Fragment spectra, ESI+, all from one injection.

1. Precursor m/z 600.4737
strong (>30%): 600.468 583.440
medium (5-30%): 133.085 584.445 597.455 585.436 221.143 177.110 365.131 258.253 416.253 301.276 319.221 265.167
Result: Ion formula probably C30H66NO10+. This scan alone may not settle the call. Retention time: 6.6 min.

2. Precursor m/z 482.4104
strong (>30%): 465.378 [C25H53O7+ (NH3 lost)] 283.175 [C12H27O7+]
medium (5-30%): 466.380 133.086 177.112 271.262 467.387 221.137 284.178
weak (<5%): 315.289 239.149 127.146 421.354 451.286
Result: Likely formula C25H52O7 ([M+NH4]+, ion C25H56NO7+). Likely class: Organooxygen compounds. Confidence 0.87. Retention time: 6.6 min.
Candidates for C25H52O7 [M+NH4]+, with the chance of each: CCCCCCCCCCCCCOCCOCCOCCOCCOCCOCCO: 0.33; CC(C)CCCCCCCCCCOCCOCCOCCOCCOCCOCCO: 0.15; other: 0.52

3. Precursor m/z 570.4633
strong (>30%): 570.456 [precursor] 553.431 [C29H61O9+ (NH3 lost)]
medium (5-30%): 371.228 [C16H35O9+] 554.434 177.112 [C8H17O4+] 133.086 [C6H13O3+] 221.137 [C10H21O5+] 315.287 555.444 327.200 [C14H31O8+] 183.210 [C13H27+] 265.165 [C12H25O6+] 372.232 309.192
Result: Likely formula C29H60O9 ([M+NH4]+, ion C29H64NO9+). Likely class: Organooxygen compounds. Confidence 0.78. Retention time: 6.7 min.
Candidates for C29H60O9 [M+NH4]+, with the chance of each: CCCCCCCCCCCCCOCCOCCOCCOCCOCCOCCOCCOCCO: 0.24; other: 0.76

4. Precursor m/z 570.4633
strong (>30%): 570.456 [precursor] 553.430 [C29H61O9+ (NH3 lost)] 371.226 [C16H35O9+]
medium (5-30%): 554.433 133.084 [C6H13O3+] 221.140 315.291 265.165 [C12H25O6+] 271.261 [C17H35O2+] 309.187 [C14H29O7+] 177.112 [C8H17O4+]
weak (<5%): 327.207 359.307 555.438
Result: Ion formula probably C29H64NO9+. Confidence 0.62. Retention time: 6.7 min.
Candidates for C29H60O9 [M+NH4]+, with the chance of each: CCCCCCCCCCCCCOCCOCCOCCOCCOCCOCCOCCOCCO: 0.28; CC(C)CCCCCCCCCCOCCOCCOCCOCCOCCOCCOCCOCCO: 0.04; other: 0.68

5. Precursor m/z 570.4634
strong (>30%): 570.458 [precursor] 553.431 [C29H61O9+ (NH3 lost)] 371.228 [C16H35O9+]
medium (5-30%): 554.435 133.086 [C6H13O3+] 315.286 177.112 [C8H17O4+] 555.432 265.164 [C12H25O6+]
weak (<5%): 372.230 283.172 [C12H27O7+] 327.205 309.190 [C14H29O7+] 183.208 [C13H27+]
Result: Likely formula C29H60O9 ([M+NH4]+, ion C29H64NO9+). Likely class: Organooxygen compounds. Confidence 0.79. Retention time: 6.7 min.
Candidates for C29H60O9 [M+NH4]+, with the chance of each: CCCCCCCCCCCCCOCCOCCOCCOCCOCCOCCOCCOCCO: 0.24; other: 0.76

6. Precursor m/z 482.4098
strong (>30%): 465.378 [C25H53O7+ (NH3 lost)] 283.175 [C12H27O7+] 466.379
medium (5-30%): 482.407 [precursor] 133.086 177.112 183.210 [C13H27+] 284.178 271.261 221.137 467.386
weak (<5%): 239.150 227.239 377.325 [C21H45O5+]
Result: Likely formula C25H52O7 ([M+NH4]+, ion C25H56NO7+). Likely class: Organooxygen compounds. Confidence 0.87. Retention time: 6.7 min.
Candidates for C25H52O7 [M+NH4]+, with the chance of each: CCCCCCCCCCCCCOCCOCCOCCOCCOCCOCCO: 0.33; CC(C)CCCCCCCCCCOCCOCCOCCOCCOCCOCCO: 0.15; other: 0.52

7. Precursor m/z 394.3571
strong (>30%): 195.122 [C8H19O5+] 377.326 [C21H45O5+ (NH3 lost)]
medium (5-30%): 378.328 133.086 196.124 177.111
weak (<5%): 151.098 379.331 127.145 113.132 107.072 128.150 351.183
Result: Likely formula C21H44O5 ([M+NH4]+, ion C21H48NO5+). Confidence 0.79. Retention time: 6.8 min.
Candidates for C21H44O5 [M+NH4]+, with the chance of each: 2-[2-[2-(2-tridecoxyethoxy)ethoxy]ethoxy]ethanol, CCCCCCCCCCCCCOCCOCCOCCOCCO: 0.10; other: 0.90

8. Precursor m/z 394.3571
strong (>30%): 195.123 [C8H19O5+] 377.325 [C21H45O5+ (NH3 lost)]
medium (5-30%): 378.330 133.085 177.112 196.124
weak (<5%): 134.088 127.147 379.334 113.132 151.095
Result: Likely formula C21H44O5 ([M+NH4]+, ion C21H48NO5+). Confidence 0.79. Retention time: 6.8 min.
Candidates for C21H44O5 [M+NH4]+, with the chance of each: 2-[2-[2-(2-tridecoxyethoxy)ethoxy]ethoxy]ethanol, CCCCCCCCCCCCCOCCOCCOCCOCCO: 0.10; other: 0.90

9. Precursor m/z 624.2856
strong (>30%): 163.075 [C10H11O2+] 105.032 [C7H5O+]
medium (5-30%): 221.116 [C13H17O3+] 164.078 427.354 445.371 369.131 [C21H21O6+] 428.355 337.103 427.184 [C28H27O4+] 445.409 381.357 382.351 348.281
Result: Ion formula probably C34H42NO10+. This scan alone may not settle the call. Confidence 0.72. Retention time: 6.9 min.

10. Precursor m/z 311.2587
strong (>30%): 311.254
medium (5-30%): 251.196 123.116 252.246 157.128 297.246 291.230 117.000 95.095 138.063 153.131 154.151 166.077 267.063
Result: Ion formula probably C19H35O3+. This scan alone may not settle the call. Retention time: 6.9 min.

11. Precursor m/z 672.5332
strong (>30%): 672.525 [precursor]
medium (5-30%): 655.498 [C34H71O11+ (NH3 lost)] 656.501
weak (<5%): 133.085 [C6H13O3+] 285.279 [C18H37O2+] 221.138 [C10H21O5+] 329.304 [C20H41O3+] 177.110 [C8H17O4+] 265.166 459.279 [C20H43O11+] 657.506 309.188 [C14H29O7+] 330.308 611.476 [C32H67O10+ (C2H7NO lost)]
Result: [M+NH4]+ of C34H70O11; a weak lead is CCCCCCCCCCCCCCOCCOCCOCCOCCOCCOCCOCCOCCOCCOCCO or something close to it. Likely class: Organooxygen compounds. Confidence 0.53. Retention time: 7.3 min.
Candidates for C34H70O11 [M+NH4]+, with the chance of each: CCCCCCCCCCCCCCOCCOCCOCCOCCOCCOCCOCCOCCOCCOCCO: 0.53; other: 0.47

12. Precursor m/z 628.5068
strong (>30%): 628.499 [precursor] 611.472 [C32H67O10+ (NH3 lost)]
medium (5-30%): 612.473 177.110 [C8H17O4+] 133.086 [C6H13O3+] 415.253 [C18H39O10+]
weak (<5%): 285.279 [C18H37O2+] 329.305 [C20H41O3+] 613.477 221.138 [C10H21O5+] 265.161 [C12H25O6+] 397.240 241.251 [C16H33O+] 309.191
Result: [M+NH4]+ of C32H66O10; a weak lead is CCCCCCCCCCCCCCOCCOCCOCCOCCOCCOCCOCCOCCOCCO or something close to it. Likely class: Organooxygen compounds. Confidence 0.51. Retention time: 7.3 min.
Candidates for C32H66O10 [M+NH4]+, with the chance of each: CCCCCCCCCCCCCCOCCOCCOCCOCCOCCOCCOCCOCCOCCO: 0.51; other: 0.49

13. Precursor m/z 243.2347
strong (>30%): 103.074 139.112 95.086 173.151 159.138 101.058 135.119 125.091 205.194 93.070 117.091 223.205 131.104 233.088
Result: Ion formula probably C15H31O2+. Retention time: 7.3 min.

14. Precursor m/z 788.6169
strong (>30%): 788.608 [precursor]
medium (5-30%): 771.579 [C44H84O8P+ (NH3 lost)] 313.310 [C20H41O2+] 449.316 772.584 337.098
weak (<5%): 401.371 [C28H49O+] 785.466 213.120 161.113 218.089 361.264 444.356 [C25H51NO3P+] 482.326 [C23H49NO7P+]
Result: Probably PC 36:1, C44H86NO8P, as [M+H]+. This scan alone may not settle the call. Confidence 0.70. Retention time: 7.9 min.

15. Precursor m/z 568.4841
strong (>30%): 551.450 [C30H63O8+ (NH3 lost)] 568.477 [precursor] 552.455
medium (5-30%): 327.201 [C14H31O8+] 133.085 177.111 357.336 313.311 553.460 221.139
weak (<5%): 265.170 507.425 328.206 225.256
Result: [M+NH4]+ of C30H62O8; a weak lead is CCCCCCCCCCCCCCCCOCCOCCOCCOCCOCCOCCOCCO or something close to it. Confidence 0.55. Retention time: 8.0 min.
Candidates for C30H62O8 [M+NH4]+, with the chance of each: CCCCCCCCCCCCCCCCOCCOCCOCCOCCOCCOCCOCCO: 0.55; CCCCCCCCC(CCCCCC)COCCOCCOCCOCCOCCOCCOCCO: 0.04; other: 0.41

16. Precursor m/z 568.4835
strong (>30%): 551.448 [C30H63O8+ (NH3 lost)] 568.478 [precursor]
medium (5-30%): 552.453 327.198 [C14H31O8+] 177.111 328.208 313.311 553.459 463.398 [C26H55O6+] 358.333 265.161 [C12H25O6+] 551.276 133.085 105.070 [C8H9+]
Result: [M+NH4]+ of C30H62O8; a weak lead is CCCCCCCCCCCCCCCCOCCOCCOCCOCCOCCOCCOCCO or something close to it. This scan alone may not settle the call. Confidence 0.52. Retention time: 8.0 min.
Candidates for C30H62O8 [M+NH4]+, with the chance of each: CCCCCCCCCCCCCCCCOCCOCCOCCOCCOCCOCCOCCO: 0.52; other: 0.48

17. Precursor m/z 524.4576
strong (>30%): 507.425 [C28H59O7+ (NH3 lost)]
medium (5-30%): 524.452 [precursor] 508.428 283.176 133.086 177.111 313.313
weak (<5%): 509.421 221.138 225.258 141.161 269.278 357.336 139.152
Result: [M+NH4]+ of C28H58O7; a weak lead is CCCCCCCCCCCCCCCCOCCOCCOCCOCCOCCOCCO or something close to it. Likely class: Organooxygen compounds. Confidence 0.50. Retention time: 8.0 min.
Candidates for C28H58O7 [M+NH4]+, with the chance of each: CCCCCCCCCCCCCCCCOCCOCCOCCOCCOCCOCCO: 0.50; other: 0.50

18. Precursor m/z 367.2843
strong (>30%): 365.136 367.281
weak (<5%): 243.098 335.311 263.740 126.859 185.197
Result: Ion formula C20H40NaO4+; adduct and structure open. Another ion of the same compound would help confirm this. Retention time: 8.0 min.

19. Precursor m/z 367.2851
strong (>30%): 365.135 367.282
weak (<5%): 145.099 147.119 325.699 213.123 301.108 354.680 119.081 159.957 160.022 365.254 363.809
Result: Ion formula C20H40NaO4+; adduct and structure open. Another ion of the same compound would help confirm this. Much of the strong signal is not assigned to this ion. Retention time: 8.0 min.

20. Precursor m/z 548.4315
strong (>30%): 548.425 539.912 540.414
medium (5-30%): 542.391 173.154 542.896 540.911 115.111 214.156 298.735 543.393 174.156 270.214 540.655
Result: Ion formula probably C30H60NO7+. The selected precursor is its M+2 isotope peak. Retention time: 8.5 min.

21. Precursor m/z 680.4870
strong (>30%): 663.454 [C42H64O4P+ (NH3 lost)] 439.203 [C26H32O4P+] 383.140 [C22H24O4P+] 327.079 664.455
medium (5-30%): 365.137 495.267 [C30H40O4P+] 337.104 384.142 251.046 665.463 440.203 366.140 441.208
Result: [M+NH4]+ of C42H63O4P, probably Tris(2,4-di-tert-butylphenyl)phosphate, CC(C)(C)c1ccc(OP(=O)(Oc2ccc(C(C)(C)C)cc2C(C)(C)C)Oc2ccc(C(C)(C)C)cc2C(C)(C)C)c(C(C)(C)C)c1. Confidence 0.83. Retention time: 8.9 min.
Candidates for C42H63O4P [M+NH4]+, with the chance of each: Tris(2,4-di-tert-butylphenyl)phosphate, CC(C)(C)c1ccc(OP(=O)(Oc2ccc(C(C)(C)C)cc2C(C)(C)C)Oc2ccc(C(C)(C)C)cc2C(C)(C)C)c(C(C)(C)C)c1: 0.83; other: 0.17

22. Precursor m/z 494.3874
strong (>30%): 297.278 [C19H37O2+] 163.076 [C10H11O2+] 105.034 [C7H5O+]
medium (5-30%): 298.279 492.450 249.148 [C15H21O3+] 261.102 239.160 105.070 [C8H9+] 175.141 241.215 [C15H29O2+] 474.419 132.955 229.815
Result: Likely formula C29H48O5 ([M+NH4]+, ion C29H52NO5+). Likely class: Benzene and substituted derivatives. This scan alone may not settle the call. Confidence 0.82. Retention time: 9.3 min.
Candidates for C29H48O5 [M+NH4]+, with the chance of each: CCCCCCCCCCCCCCCC(=O)OCC(C)OCC(C)OC(=O)c1ccccc1 (in silico): 0.15; other: 0.85

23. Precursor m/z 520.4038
strong (>30%): 323.294 [C21H39O2+] 163.076 [C10H11O2+]
medium (5-30%): 324.298 105.032 [C7H5O+] 338.311 193.123 [C12H17O2+] 189.092 [C12H13O2+]
weak (<5%): 215.028 283.173 95.084 [C7H11+] 250.266 106.039 149.141 518.292
Result: Likely formula C31H50O5 ([M+NH4]+, ion C31H54NO5+). Confidence 0.71. Retention time: 9.4 min.

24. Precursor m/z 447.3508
strong (>30%): 149.023 [C8H5O3+]
medium (5-30%): 167.034 [C8H7O4+] 150.027 121.028 [C7H5O2+] 141.162 [C10H21+] 365.139 309.282 307.185 168.037 310.279
weak (<5%): 148.906 240.234 360.146 107.964
Result: Ion formula probably C28H47O4+. This scan alone may not settle the call. Confidence 0.84. Retention time: 9.4 min.

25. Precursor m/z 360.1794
strong (>30%): 163.075 [C10H11O2+] 105.034 [C7H5O+]
medium (5-30%): 164.079
weak (<5%): 106.039
Result: [M+NH4]+ of C20H22O5; probably Di(propylene glycol) dibenzoate, CC(COCC(C)OC(=O)c1ccccc1)OC(=O)c1ccccc1 or a near isomer. Likely class: Benzene and substituted derivatives. Confidence 0.83. Retention time: 9.6 min.
Candidates for C20H22O5 [M+NH4]+, with the chance of each: Di(propylene glycol) dibenzoate, CC(COCC(C)OC(=O)c1ccccc1)OC(=O)c1ccccc1: 0.34; 2-(2-benzoyloxypropoxy)propyl benzoate, CC(COC(=O)c1ccccc1)OCC(C)OC(=O)c1ccccc1: 0.14; 2-(1-benzoyloxypropan-2-yloxy)propyl benzoate, CC(COC(=O)c1ccccc1)OC(C)COC(=O)c1ccccc1: 0.06; 3-(3-benzoyloxypropoxy)propyl benzoate, O=C(OCCCOCCCOC(=O)c1ccccc1)c1ccccc1: 0.04; other: 0.42

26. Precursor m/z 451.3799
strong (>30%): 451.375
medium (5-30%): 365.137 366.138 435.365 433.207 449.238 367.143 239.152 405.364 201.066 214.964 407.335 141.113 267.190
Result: Ion formula probably C26H52NaO4+. Another ion of the same compound would help confirm this. Retention time: 9.7 min.

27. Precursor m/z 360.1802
strong (>30%): 163.076 [C10H11O2+] 105.033 [C7H5O+]
medium (5-30%): 164.078 106.036
weak (<5%): 91.056
Result: [M+NH4]+ of C20H22O5; probably Di(propylene glycol) dibenzoate, CC(COCC(C)OC(=O)c1ccccc1)OC(=O)c1ccccc1 or a near isomer. Confidence 0.82. Retention time: 9.7 min.
Candidates for C20H22O5 [M+NH4]+, with the chance of each: Di(propylene glycol) dibenzoate, CC(COCC(C)OC(=O)c1ccccc1)OC(=O)c1ccccc1: 0.34; 2-(2-benzoyloxypropoxy)propyl benzoate, CC(COC(=O)c1ccccc1)OCC(C)OC(=O)c1ccccc1: 0.14; 2-(1-benzoyloxypropan-2-yloxy)propyl benzoate, CC(COC(=O)c1ccccc1)OC(C)COC(=O)c1ccccc1: 0.06; 3-(3-benzoyloxypropoxy)propyl benzoate, O=C(OCCCOCCCOC(=O)c1ccccc1)c1ccccc1: 0.04; other: 0.42

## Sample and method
Species: Homo sapiens
MS platform: maXis
Material: skin swab
Project: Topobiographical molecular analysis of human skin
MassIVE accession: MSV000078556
